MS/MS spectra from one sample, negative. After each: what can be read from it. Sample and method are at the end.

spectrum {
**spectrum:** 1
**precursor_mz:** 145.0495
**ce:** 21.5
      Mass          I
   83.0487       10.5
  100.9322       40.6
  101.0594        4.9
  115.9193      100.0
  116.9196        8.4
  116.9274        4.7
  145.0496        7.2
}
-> Likely inorganic or metal-containing ion. (p = 0.80) The spectrum may be mixed. Retention time: 2149 s.

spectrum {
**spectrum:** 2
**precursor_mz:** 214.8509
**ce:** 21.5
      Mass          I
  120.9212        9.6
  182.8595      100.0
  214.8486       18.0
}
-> Likely inorganic or metal-containing ion. A better scan would help confirm this. (p = 0.78) The spectrum may be mixed. Retention time: 2146 s.

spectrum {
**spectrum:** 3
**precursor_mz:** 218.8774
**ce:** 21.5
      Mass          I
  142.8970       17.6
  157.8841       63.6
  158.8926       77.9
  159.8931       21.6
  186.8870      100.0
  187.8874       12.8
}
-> Likely inorganic or metal-containing ion. (p = 0.80). Retention time: 2149 s.

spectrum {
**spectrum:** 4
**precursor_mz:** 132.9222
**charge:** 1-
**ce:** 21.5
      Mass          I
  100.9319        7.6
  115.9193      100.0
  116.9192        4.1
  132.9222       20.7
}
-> Likely inorganic or metal-containing ion. A better scan would help confirm this. (p = 0.77). Retention time: 2148 s.

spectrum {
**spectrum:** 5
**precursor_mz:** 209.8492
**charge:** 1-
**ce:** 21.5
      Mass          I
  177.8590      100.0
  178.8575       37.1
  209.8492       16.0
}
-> Likely inorganic or metal-containing ion. (p = 0.80). Retention time: 2149 s.

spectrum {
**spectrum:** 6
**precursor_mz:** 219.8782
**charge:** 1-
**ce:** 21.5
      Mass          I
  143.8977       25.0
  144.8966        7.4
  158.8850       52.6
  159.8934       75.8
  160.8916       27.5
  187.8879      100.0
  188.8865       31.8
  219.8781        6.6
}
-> Likely inorganic or metal-containing ion. (p = 0.80). Retention time: 2150 s.

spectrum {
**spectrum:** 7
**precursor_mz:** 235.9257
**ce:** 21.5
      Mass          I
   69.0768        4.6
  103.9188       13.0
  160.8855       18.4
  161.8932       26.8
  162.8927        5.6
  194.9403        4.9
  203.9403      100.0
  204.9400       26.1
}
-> Likely inorganic or metal-containing ion. (p = 0.80). Retention time: 2147 s.

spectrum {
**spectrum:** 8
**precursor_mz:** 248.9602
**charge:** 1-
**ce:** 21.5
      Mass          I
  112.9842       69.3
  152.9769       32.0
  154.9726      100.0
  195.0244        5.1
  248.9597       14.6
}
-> Likely inorganic or metal-containing ion. (p = 0.80). Retention time: 2150 s.

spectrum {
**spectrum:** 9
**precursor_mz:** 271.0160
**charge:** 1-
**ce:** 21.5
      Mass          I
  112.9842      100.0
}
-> Likely inorganic or metal-containing ion. (p = 0.80). Retention time: 2146 s.

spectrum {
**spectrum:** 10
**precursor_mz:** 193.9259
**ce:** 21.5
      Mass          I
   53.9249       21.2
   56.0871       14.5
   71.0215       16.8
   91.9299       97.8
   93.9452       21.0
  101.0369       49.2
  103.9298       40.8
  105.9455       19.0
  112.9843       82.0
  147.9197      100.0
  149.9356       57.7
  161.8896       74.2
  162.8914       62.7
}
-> Likely inorganic or metal-containing ion. (p = 0.80) The spectrum may be mixed. Retention time: 2149 s.

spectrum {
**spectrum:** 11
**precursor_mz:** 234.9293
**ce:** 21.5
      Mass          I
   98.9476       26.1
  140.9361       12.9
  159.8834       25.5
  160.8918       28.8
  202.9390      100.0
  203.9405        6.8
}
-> Likely inorganic or metal-containing ion. (p = 0.80). Retention time: 2149 s.

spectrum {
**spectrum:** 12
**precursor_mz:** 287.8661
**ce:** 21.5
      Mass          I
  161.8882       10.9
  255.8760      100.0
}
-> Likely inorganic or metal-containing ion. A better scan would help confirm this. (p = 0.78). Retention time: 2146 s.

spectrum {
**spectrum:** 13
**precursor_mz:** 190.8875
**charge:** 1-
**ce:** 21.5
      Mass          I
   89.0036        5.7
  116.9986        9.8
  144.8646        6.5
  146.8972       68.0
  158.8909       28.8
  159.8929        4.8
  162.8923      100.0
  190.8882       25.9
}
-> Likely inorganic or metal-containing ion. (p = 0.80). Retention time: 2148 s.

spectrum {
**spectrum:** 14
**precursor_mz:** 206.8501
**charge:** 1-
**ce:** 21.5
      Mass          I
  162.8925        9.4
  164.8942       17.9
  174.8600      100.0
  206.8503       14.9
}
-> Likely inorganic or metal-containing ion. (p = 0.80). Retention time: 2149 s.

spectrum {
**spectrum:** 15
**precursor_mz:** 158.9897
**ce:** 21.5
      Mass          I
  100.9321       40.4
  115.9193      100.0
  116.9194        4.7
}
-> Likely inorganic or metal-containing ion. (p = 0.80) The spectrum may be mixed. Retention time: 2148 s.

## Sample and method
Organism: Solanum lycopersicum
Instrument: Thermo Q Exactive Plus Orbitrap
Study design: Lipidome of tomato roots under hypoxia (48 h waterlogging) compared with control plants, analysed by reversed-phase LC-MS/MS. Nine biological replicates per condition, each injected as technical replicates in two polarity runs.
Strain: Moneymaker
Method: C30 reversed phase, negative mode
Extract: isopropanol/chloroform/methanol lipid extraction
Treatment: control (no waterlogging)
Material: roots
Project: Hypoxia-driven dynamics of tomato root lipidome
